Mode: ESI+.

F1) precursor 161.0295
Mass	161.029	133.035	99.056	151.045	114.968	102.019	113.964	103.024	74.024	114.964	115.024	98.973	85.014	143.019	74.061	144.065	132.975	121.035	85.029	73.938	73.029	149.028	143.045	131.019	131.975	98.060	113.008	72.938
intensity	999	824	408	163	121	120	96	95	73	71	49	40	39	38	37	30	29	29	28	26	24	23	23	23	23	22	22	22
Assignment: Precursor loses CO to 133.035. Observed at 3.3 min.

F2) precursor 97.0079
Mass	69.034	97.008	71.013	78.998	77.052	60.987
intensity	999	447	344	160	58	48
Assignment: Precursor loses H2O to 78.998. Observed at 3.3 min.

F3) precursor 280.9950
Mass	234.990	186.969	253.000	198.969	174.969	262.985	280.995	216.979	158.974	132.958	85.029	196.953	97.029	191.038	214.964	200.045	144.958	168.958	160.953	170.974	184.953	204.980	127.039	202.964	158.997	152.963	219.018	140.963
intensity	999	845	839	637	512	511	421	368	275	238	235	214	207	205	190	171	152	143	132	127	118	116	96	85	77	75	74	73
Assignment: Likely inorganic or metal-containing ion. (p = 0.80). Observed at 3.3 min.

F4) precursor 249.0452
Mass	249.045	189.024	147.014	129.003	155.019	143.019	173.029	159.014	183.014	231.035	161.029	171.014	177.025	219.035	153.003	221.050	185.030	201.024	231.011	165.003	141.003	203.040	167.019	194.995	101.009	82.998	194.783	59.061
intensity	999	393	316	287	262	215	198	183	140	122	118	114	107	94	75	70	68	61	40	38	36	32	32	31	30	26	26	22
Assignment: Precursor loses H2O to 231.035, CO to 221.050, CH2O to 219.035, C2H4O2 to 189.024. Observed at 3.3 min.

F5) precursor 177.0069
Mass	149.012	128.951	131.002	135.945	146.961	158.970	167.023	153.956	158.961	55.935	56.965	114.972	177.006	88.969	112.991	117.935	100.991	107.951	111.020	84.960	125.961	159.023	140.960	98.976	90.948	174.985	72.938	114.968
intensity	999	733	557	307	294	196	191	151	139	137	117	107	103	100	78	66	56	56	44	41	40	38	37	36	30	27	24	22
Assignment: Likely inorganic or metal-containing ion. (p = 0.80). Observed at 3.3 min.

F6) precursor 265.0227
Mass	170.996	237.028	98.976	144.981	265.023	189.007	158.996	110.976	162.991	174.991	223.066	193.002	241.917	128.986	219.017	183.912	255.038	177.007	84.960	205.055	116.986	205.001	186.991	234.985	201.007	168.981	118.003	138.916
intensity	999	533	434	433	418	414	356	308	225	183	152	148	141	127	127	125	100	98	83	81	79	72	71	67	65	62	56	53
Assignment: Probably not a sample metabolite as such: calcium adduct ion, CaC7H13O8+. (p = 0.97). Observed at 3.3 min.

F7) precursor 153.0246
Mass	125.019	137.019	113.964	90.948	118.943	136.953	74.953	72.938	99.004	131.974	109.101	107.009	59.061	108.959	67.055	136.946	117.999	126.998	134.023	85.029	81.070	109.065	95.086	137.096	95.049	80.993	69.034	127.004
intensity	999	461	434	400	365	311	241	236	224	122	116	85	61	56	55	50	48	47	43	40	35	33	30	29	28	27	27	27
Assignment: Not annotated. Observed at 3.3 min.

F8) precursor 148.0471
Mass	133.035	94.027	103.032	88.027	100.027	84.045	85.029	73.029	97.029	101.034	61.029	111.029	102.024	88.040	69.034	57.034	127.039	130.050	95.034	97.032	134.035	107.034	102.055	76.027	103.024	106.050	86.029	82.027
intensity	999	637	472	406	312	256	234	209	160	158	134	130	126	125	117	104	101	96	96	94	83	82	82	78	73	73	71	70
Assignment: Precursor loses C2H4O2 to 88.027. Small ions: 107.034 C3H7O4+, 102.055 C4H8NO2+, 101.034 C3H5N2O2+, 88.040 C3H6NO2+, 84.045 C4H6NO+, 73.029 C3H5O2+, 69.034 C4H5O+, 57.034 C3H5O+. Observed at 3.3 min.

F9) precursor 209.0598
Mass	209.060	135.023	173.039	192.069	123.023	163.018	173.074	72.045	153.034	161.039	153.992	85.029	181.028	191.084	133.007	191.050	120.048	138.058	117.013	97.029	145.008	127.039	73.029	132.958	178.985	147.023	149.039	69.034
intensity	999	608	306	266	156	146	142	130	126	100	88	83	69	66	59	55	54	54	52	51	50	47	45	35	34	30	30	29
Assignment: Precursor loses C2H4 to 181.028, 2 H2O to 173.039, C2H6O to 163.018. Small ions: 85.029 C4H5O2+, 73.029 C3H5O2+, 72.045 C3H6NO+. Observed at 3.3 min.

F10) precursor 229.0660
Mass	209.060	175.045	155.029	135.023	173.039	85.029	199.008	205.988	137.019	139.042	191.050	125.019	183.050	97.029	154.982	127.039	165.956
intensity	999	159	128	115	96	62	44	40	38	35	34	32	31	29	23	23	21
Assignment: Precursor loses HF to 209.060. Small ions: 85.029 C4H5O2+. Observed at 3.3 min.

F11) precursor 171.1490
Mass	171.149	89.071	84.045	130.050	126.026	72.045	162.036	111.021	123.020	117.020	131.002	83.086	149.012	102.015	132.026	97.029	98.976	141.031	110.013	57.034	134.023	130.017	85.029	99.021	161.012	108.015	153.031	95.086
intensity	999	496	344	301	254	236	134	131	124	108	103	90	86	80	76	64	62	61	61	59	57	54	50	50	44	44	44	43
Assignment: Peaks explained: 95.086 C7H11+, 89.071 C3H9N2O+, 84.045 C4H6NO+, 83.086 C6H11+, 72.045 C3H6NO+, 57.034 C3H5O+. Likely formula C9H18N2O ([M+H]+, ion C9H19N2O+). Observed at 3.3 min.

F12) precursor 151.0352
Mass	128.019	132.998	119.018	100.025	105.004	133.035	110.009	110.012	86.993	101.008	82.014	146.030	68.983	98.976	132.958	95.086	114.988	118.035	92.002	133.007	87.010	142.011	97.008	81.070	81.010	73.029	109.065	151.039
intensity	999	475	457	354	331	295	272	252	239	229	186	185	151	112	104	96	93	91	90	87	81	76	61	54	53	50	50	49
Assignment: Probably not a sample metabolite as such: magnesium adduct ion, MgC5H7N2O2+. A better scan would help confirm this. (p = 0.82). Observed at 3.4 min.

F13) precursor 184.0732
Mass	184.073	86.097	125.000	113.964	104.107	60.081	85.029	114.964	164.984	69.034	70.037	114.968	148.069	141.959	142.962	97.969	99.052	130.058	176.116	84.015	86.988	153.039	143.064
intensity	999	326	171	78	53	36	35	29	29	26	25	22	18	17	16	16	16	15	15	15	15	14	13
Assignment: Precursor loses C3H9N to 125.000, HPO3 to 104.107, H3PO4 to 86.097. The ion is C5H15NO4P+. A better scan would help confirm this. (p = 0.97). Observed at 3.4 min.

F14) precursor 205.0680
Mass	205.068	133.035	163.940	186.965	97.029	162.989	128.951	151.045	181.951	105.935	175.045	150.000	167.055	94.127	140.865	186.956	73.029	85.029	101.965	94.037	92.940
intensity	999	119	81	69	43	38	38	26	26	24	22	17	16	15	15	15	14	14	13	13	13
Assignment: The ion is C6H14NaO6+. Another ion of the same compound would help confirm this. Observed at 3.4 min.

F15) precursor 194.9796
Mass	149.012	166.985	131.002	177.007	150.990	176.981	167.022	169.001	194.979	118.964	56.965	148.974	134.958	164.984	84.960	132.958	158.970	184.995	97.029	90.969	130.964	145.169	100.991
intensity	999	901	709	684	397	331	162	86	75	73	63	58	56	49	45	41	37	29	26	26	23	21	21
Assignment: Precursor loses CO to 166.985, CO2 to 150.990. Observed at 3.4 min.

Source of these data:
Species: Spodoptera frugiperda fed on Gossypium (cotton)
Mass spectrometer: Q Exactive
Preparation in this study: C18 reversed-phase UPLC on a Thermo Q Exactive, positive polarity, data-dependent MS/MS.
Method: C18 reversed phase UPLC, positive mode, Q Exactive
Material: larval faeces
Study: Massive Cotton pos gutcontent faeces
Accession: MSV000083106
